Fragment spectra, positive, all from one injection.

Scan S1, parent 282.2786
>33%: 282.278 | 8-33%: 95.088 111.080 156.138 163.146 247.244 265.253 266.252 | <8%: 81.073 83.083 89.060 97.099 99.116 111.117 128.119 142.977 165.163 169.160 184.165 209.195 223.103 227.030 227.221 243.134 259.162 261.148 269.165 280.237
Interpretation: Ion formula C18H36NO+; adduct and structure open. tR 4.9 min.

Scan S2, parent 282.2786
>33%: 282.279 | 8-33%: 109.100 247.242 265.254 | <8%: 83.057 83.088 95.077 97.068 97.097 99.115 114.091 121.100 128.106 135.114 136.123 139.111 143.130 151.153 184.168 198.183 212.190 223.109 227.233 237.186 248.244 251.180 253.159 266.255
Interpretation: Ion formula C18H36NO+; adduct and structure open. tR 4.9 min.

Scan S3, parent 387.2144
>33%: 387.215 [precursor] | 8-33%: 369.204 [C21H30NaO4+ (H2O lost)] | <8%: 165.091 [C10H13O2+] 269.112 287.129 288.138 301.140 [C16H22NaO4+ (C5H10O lost)] 302.147 303.160 [C18H23O4+ (C3H9NaO lost)] 313.136 319.150 [C16H24NaO5+ (C5H8 lost)] 350.313 351.195 352.202 356.694 368.316 369.147 370.201 371.207 385.344
Interpretation: Tentative composition C21H32NaO5+. This scan alone may not settle the call. tR 4.9 min.

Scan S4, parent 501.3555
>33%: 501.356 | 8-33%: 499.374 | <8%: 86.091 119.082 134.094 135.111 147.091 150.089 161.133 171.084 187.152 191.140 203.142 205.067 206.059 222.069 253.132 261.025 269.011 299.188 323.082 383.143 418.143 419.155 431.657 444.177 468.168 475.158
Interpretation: Ion formula C29H50NaO5+; adduct and structure open. Another ion of the same compound would help confirm this. tR 5.0 min.

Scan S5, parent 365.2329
>33%: 99.080 [C6H11O+] 223.095 [C12H15O4+] 279.160 291.159 [C17H23O4+ (C4H10O lost)] 347.221 [C21H31O4+ (H2O lost)] 365.231 [precursor] | 8-33%: 81.070 [C6H9+] 205.087 211.095 [C11H15O4+] 217.089 224.097 235.097 263.170 267.156 273.150 280.163 281.170 292.165 329.209 [C21H29O3+ (2 H2O lost)] 348.230 [C21H32O4+•] 363.250 | <8%: 85.064 [C5H9O+] 189.091 [C12H13O2+] 195.096 207.097 222.997 245.152 [C16H21O2+] 349.229
Interpretation: Likely formula C21H32O5 ([M+H]+, ion C21H33O5+). tR 5.0 min.
Structure candidates for C21H32O5 [M+H]+, most likely first: CC(C)=CCC(O)C1(O)C(O)=C(C(=O)CC(C)C)C(=O)C1CC=C(C)C 0.15; CC(C)=CCC1=C(O)C(O)(CCC(C)C)C(=O)C(C(=O)CC(C)C)=C1O 0.11; something else 0.74

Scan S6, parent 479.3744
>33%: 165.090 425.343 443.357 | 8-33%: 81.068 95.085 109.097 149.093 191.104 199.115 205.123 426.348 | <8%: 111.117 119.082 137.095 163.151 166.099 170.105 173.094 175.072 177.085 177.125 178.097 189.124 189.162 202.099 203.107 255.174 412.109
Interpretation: Tentative composition C29H51O5+. This scan alone may not settle the call. tR 5.0 min.

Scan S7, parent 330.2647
>33%: 76.039 [C2H6NO2+] | 8-33%: 95.086 [C7H11+] 97.106 99.077 107.086 109.099 113.093 123.116 [C9H15+] 135.114 161.059 193.198 199.109 220.215 230.864 237.220 [C16H29O+ (C2H7NO3 lost)] 312.265 313.255 | <8%: 83.080 85.099 122.105 125.134 142.000 143.111 167.144 208.018 213.178 257.112 266.251
Interpretation: Tentatively 3-hydroxyhexadecanoyl glycine, CCCCCCCCCCCCCC(O)CC(=O)NCC(=O)O or a related isomer (C18H35NO4, [M+H]+). Class: Carboxylic acids and derivatives. tR 5.0 min.
Structure candidates for C18H35NO4 [M+H]+, most likely first: 3-hydroxyhexadecanoyl glycine, CCCCCCCCCCCCCC(O)CC(=O)NCC(=O)O 0.31; something else 0.69

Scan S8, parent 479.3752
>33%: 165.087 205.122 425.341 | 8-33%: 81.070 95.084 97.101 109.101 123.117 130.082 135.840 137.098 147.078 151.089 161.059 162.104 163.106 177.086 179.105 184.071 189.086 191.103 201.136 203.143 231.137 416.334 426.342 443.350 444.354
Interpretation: Tentative composition C29H51O5+. This scan alone may not settle the call. Much of the strong signal is not assigned to this ion. tR 5.0 min.

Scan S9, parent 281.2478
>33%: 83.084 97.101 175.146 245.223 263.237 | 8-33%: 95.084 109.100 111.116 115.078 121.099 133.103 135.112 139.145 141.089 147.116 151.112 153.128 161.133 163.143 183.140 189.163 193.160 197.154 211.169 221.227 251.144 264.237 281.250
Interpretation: Ion formula C18H33O2+; adduct and structure open. This scan alone may not settle the call. tR 5.0 min.

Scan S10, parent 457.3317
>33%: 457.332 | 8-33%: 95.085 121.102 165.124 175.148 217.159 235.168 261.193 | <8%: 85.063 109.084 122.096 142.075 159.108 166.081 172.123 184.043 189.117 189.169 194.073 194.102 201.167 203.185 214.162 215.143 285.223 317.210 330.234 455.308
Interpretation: Tentative composition C29H45O4+. tR 5.1 min.

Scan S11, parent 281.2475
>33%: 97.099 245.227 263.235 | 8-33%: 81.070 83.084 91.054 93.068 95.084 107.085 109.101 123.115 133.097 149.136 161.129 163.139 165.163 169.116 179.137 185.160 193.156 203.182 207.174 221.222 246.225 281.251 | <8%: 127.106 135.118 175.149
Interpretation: Ion formula C18H33O2+; adduct and structure open. tR 5.1 min.

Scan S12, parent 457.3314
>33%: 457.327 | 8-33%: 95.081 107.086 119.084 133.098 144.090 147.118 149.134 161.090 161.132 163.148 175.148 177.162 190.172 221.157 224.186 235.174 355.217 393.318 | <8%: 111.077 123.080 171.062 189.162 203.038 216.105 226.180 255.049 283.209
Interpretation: Tentative composition C29H45O4+. tR 5.1 min.

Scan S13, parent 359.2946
>33%: 359.293 [precursor] | 8-33%: 93.069 [C7H9+] 95.085 [C7H11+] 107.085 [C8H11+] 109.101 [C8H13+] 121.100 135.116 [C10H15+] 149.129 163.148 [C12H19+] 181.121 [C11H17O2+] 195.138 [C12H19O2+] 245.224 [C18H29+] 249.185 [C16H25O2+] 323.273 [C24H35+ (2 H2O lost)] 341.285 | <8%: 123.117 [C9H15+] 151.110 169.123 [C10H17O2+] 175.148 [C13H19+] 177.130 177.162 189.165 191.175 209.151 231.209 [C17H27+] 246.234 [C18H30+•] 263.195 277.214 [C18H29O2+ (C6H10 lost)]
Interpretation: Tentatively Lithocholic acid, CC(CCC(=O)O)C1CCC2C3CCC4CC(O)CCC4(C)C3CCC12C or a related isomer (C24H40O3, [M+H-H2O]+). tR 5.1 min.

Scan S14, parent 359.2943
>33%: 359.294 [precursor] | 8-33%: 95.085 [C7H11+] 135.115 163.149 177.161 195.136 [C12H19O2+] 209.155 245.226 [C18H29+] 249.187 341.281 [C24H37O+ (H2O lost)] | <8%: 81.068 107.086 [C8H11+] 109.097 121.101 [C9H13+] 149.133 [C11H17+] 167.113 181.121 [C11H17O2+] 189.162 [C14H21+] 191.174 203.178 [C15H23+] 213.160 217.194 [C16H25+] 221.152 [C14H21O2+] 235.172 237.190 303.232 [C20H31O2+ (C4H8 lost)] 323.273 [C24H35+ (2 H2O lost)] 342.290 [C24H38O+•]
Interpretation: [M+H-H2O]+ of C24H40O3; best candidate, uncertain: Lithocholic acid, CC(CCC(=O)O)C1CCC2C3CCC4CC(O)CCC4(C)C3CCC12C. tR 5.1 min.
Structure candidates for C24H40O3 [M+H-H2O]+, most likely first: Lithocholic acid, CC(CCC(=O)O)C1CCC2C3CCC4CC(O)CCC4(C)C3CCC12C 0.51; CC(CCC(=O)O)C1CCC2C3CCC4(O)CCCCC4(C)C3CCC12C 0.04; CC(CCC(=O)O)C1CCC2C3CCC4CCCC(O)C4(C)C3CCC12C 0.04; something else 0.41

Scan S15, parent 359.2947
>33%: 359.295 [precursor] | 8-33%: 149.133 [C11H17+] 163.148 [C12H19+] 195.137 [C12H19O2+] 209.154 [C13H21O2+] 249.183 [C16H25O2+] 323.275 341.284 [C24H37O+ (H2O lost)] | <8%: 81.068 95.085 [C7H11+] 107.085 [C8H11+] 109.100 [C8H13+] 121.101 [C9H13+] 135.118 169.122 [C10H17O2+] 177.162 [C13H21+] 181.121 [C11H17O2+] 189.164 [C14H21+] 205.193 217.195 [C16H25+] 223.169 [C14H23O2+] 231.207 235.167 [C15H23O2+] 245.225 [C18H29+] 263.200 [C17H27O2+ (C7H12 lost)] 289.218 324.276 342.288
Interpretation: [M+H-H2O]+ of C24H40O3; best candidate, uncertain: Lithocholic acid, CC(CCC(=O)O)C1CCC2C3CCC4CC(O)CCC4(C)C3CCC12C. tR 5.2 min.
Structure candidates for C24H40O3 [M+H-H2O]+, most likely first: Lithocholic acid, CC(CCC(=O)O)C1CCC2C3CCC4CC(O)CCC4(C)C3CCC12C 0.52; CC(CCC(=O)O)C1CCC2C3CCC4(O)CCCCC4(C)C3CCC12C 0.04; CC(CCC(=O)O)C1CCC2C3CCC4CCCC(O)C4(C)C3CCC12C 0.04; something else 0.40

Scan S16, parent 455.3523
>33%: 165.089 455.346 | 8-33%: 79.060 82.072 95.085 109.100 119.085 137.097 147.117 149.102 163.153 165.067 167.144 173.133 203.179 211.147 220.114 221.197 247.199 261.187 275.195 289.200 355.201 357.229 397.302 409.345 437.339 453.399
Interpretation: Ion formula C30H47O3+; adduct and structure open. This scan alone may not settle the call. tR 5.5 min.

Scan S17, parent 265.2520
>33%: 247.241 [C18H31+ (H2O lost)] 265.252 [precursor] | 8-33%: 81.070 [C6H9+] 83.084 93.070 [C7H9+] 95.083 97.063 97.101 [C7H13+] 109.100 [C8H13+] 111.114 121.100 [C9H13+] 135.116 [C10H15+] 163.148 [C12H19+] | <8%: 79.053 [C6H7+] 85.099 91.054 [C7H7+] 97.080 99.080 [C6H11O+] 107.086 [C8H11+] 111.075 123.119 125.129 149.124 151.147 [C11H19+] 165.157 209.188 [C14H25O+ (C4H8 lost)] 248.246 249.251
Interpretation: Ion formula C18H33O+; adduct and structure open. tR 5.5 min.

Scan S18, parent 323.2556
>33%: 323.255 [precursor] | 8-33%: 247.242 [C18H31+ (H5NaO3 lost)] 265.253 [C18H33O+ (H3NaO2 lost)] 283.263 [C18H35O2+ (HNaO lost)] | <8%: 81.066 83.084 85.101 [C6H13+] 93.071 95.085 [C7H11+] 97.064 [C6H9O+] 97.100 [C7H13+] 109.100 [C8H13+] 111.114 121.098 129.089 135.116 [C10H15+] 139.110 [C9H15O+] 149.130 153.119 157.122 [C9H17O2+] 163.144 177.161 181.155 [C10H22NaO+] 186.155 195.172 [C11H24NaO+] 199.167 209.192 266.251
Interpretation: Tentative composition C18H36NaO3+. tR 5.5 min.

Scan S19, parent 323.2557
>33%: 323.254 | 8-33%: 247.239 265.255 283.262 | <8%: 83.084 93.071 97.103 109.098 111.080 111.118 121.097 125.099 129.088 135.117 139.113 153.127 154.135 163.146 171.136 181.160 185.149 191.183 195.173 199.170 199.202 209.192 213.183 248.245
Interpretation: Tentative composition C18H36NaO3+. tR 5.5 min.

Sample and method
Sample origin: Homo sapiens
Instrument: maXis
Study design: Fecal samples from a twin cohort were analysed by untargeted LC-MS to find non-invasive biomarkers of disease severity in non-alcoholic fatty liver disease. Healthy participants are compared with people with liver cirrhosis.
Clinical group: healthy
Extract: methanol-water (1:1)
Material: feces
Method: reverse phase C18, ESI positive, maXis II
Dataset: twin study
